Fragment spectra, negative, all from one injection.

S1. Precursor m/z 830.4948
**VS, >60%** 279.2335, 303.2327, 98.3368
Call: Likely the lipid PE 38:6 (C43H74NO8P, [M-H+HCOONa]-). This ion alone may not settle the call. (p = 0.82). Collision energy 27.5.

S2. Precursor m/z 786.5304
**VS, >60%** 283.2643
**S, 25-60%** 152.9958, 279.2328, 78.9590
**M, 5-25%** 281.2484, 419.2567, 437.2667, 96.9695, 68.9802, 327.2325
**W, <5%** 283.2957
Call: Tentatively the lipid PS 36:2 (C42H78NO10P, [M-H]-). (p = 0.50). Collision energy 27.5.

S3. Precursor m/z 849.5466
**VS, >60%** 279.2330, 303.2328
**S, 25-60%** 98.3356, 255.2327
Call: Likely the lipid PC 38:7 (C46H78NO8P, [M+HCOO]-). The selected precursor is its M+1 isotope peak. (p = 0.71). Collision energy 27.5.

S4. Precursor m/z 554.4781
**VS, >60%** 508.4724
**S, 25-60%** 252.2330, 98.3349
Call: Losses from the precursor: CH2O2 to 508.4724. Composition C33H64NO5-; not identified further. (p = 1.00). Collision energy 27.5.

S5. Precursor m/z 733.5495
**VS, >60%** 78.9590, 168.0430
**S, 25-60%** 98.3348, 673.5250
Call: Lipid SM 33:1;O2 (C38H77N2O6P, [M+HCOO]-); chains and positions are not fixed. (p = 0.98). Collision energy 27.5.

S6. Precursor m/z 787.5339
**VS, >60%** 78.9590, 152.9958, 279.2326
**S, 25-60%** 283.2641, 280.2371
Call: Likely the lipid PS 36:2 (C42H78NO10P, [M-H]-). The selected precursor is its M+1 isotope peak. (p = 0.81). Collision energy 27.5.

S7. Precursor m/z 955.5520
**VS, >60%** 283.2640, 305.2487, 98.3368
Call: Likely the lipid PI 38:3 (C47H85O13P, [M-H+HCOONa]-). This ion alone may not settle the call. (p = 0.81). Collision energy 27.5.

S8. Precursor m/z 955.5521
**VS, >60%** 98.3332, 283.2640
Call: Tentative composition C48H85NaO15P-. This ion alone may not settle the call. Some main peaks are unassigned, so the spectrum may be mixed. Collision energy 27.5.

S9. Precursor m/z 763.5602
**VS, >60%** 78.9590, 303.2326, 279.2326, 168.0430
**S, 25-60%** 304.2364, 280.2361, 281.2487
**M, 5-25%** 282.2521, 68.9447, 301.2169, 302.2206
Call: Tentatively the lipid SM 34:1;O3 (C39H79N2O7P, [M+HCOO]-). (p = 0.61). Collision energy 27.5.

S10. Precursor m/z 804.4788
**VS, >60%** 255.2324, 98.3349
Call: Likely the lipid PE 36:5 (C41H72NO8P, [M-H+HCOONa]-). This ion alone may not settle the call. (p = 0.79). Collision energy 27.5.

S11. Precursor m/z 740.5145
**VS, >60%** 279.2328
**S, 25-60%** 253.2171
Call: Tentatively the lipid PE 36:4 (C41H74NO8P, [M-H]-). The selected precursor is its M+2 isotope peak. (p = 0.67). Collision energy 27.5.

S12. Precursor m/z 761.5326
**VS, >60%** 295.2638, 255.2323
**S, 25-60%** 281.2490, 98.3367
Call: Likely formula C41H79O10P ([M-H]-, ion C41H78O10P-). (p = 0.97). Collision energy 27.5.

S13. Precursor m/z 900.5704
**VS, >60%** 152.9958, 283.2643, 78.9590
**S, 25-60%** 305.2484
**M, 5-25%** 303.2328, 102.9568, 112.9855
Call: Tentatively the lipid PI 39:4 (C48H85O13P, [M-H]-). The selected precursor is its M+1 isotope peak. (p = 0.70). Collision energy 27.5.

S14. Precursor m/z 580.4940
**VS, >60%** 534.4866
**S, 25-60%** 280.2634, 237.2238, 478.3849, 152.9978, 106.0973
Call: Composition C35H66NO5-; not identified further. This scan alone may not settle the call. Collision energy 27.5.

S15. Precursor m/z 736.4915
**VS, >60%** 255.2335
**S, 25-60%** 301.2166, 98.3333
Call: Likely formula C41H72NO8P ([M-H]-, ion C41H71NO8P-). (p = 0.99). Collision energy 27.5.

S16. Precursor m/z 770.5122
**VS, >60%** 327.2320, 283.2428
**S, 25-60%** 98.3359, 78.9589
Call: Tentative composition C45H73NO7P-. (p = 0.54). Collision energy 27.5.
Structure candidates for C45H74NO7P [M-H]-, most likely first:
CCC=CCC=CCC=CCC=CCC=CCC=CCCC(=O)NCCOP(=O)(O)OCC(O)COC=CCCCCCCC=CCC=CCCCCC, p=0.09
something else, p=0.91

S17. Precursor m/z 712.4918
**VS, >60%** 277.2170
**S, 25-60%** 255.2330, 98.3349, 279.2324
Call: Likely formula C39H72NO8P ([M-H]-, ion C39H71NO8P-). (p = 0.99). Collision energy 27.5.

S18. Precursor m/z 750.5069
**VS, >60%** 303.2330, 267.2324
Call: Tentative composition C42H73NO8P-. Collision energy 27.5.

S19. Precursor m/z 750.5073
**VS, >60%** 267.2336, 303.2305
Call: Tentative composition C42H73NO8P-. Collision energy 27.5.

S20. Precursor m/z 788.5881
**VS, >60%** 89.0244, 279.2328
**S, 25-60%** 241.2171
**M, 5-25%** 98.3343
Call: Tentative composition C43H82NO11-. (p = 0.82). Collision energy 27.5.

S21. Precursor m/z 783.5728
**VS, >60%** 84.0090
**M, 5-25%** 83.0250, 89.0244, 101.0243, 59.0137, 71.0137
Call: Formula: undetermined. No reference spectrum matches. Collision energy 27.5.

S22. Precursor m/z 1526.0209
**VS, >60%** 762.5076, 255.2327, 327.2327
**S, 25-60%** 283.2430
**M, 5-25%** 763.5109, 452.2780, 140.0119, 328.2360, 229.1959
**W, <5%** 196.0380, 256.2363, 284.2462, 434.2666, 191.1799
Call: Composition C86H147N2O16P2-; not identified further. Class: Glycerophospholipids. This ion alone may not settle the call. (p = 0.97). Collision energy 27.5.

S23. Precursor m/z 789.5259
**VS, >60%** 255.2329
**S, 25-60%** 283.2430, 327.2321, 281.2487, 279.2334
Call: Lipid PE 40:7 (C45H76NO8P, [M-H]-); chains and positions are not fixed. The selected precursor is its M+1 isotope peak. (p = 0.93). Collision energy 27.5.

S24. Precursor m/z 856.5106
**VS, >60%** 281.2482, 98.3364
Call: Likely the lipid PE 40:7 (C45H76NO8P, [M-H+HCOONa]-). This ion alone may not settle the call. (p = 0.80). Collision energy 27.5.

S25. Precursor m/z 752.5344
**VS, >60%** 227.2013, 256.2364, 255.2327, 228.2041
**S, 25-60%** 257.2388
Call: Tentative composition C39H77NO10P-. The selected precursor is its M+2 isotope peak. Collision energy 27.5.

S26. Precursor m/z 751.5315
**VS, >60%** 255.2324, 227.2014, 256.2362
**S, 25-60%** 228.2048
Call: Lipid PC 30:0 (C38H76NO8P, [M+HCOO]-); chains and positions are not fixed. The selected precursor is its M+1 isotope peak. (p = 0.91). Collision energy 27.5.

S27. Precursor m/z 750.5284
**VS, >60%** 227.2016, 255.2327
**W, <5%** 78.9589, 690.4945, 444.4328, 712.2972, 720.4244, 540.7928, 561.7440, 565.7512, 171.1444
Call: Composition C39H77NO10P-; not identified further. This scan alone may not settle the call. (p = 0.98). Collision energy 27.5.

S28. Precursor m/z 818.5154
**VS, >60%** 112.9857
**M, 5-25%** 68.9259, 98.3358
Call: Composition C40H78NNaO12P-; not identified further. This ion alone may not settle the call. (p = 0.92). Collision energy 27.5.

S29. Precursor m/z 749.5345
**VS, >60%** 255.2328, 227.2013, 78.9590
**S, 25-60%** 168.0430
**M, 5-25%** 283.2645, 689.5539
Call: Candidate ion formulas, none certain: C40H78O10P- (90% of fragment height). Top candidate: [M-H]- of C40H79O10P. If C40H78O10P-: fragment formulas: 283.2645 C18H35O2-, 255.2328 C16H31O2-, 227.2013 C14H27O2-, 78.9590 O3P-. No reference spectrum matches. Collision energy 27.5.
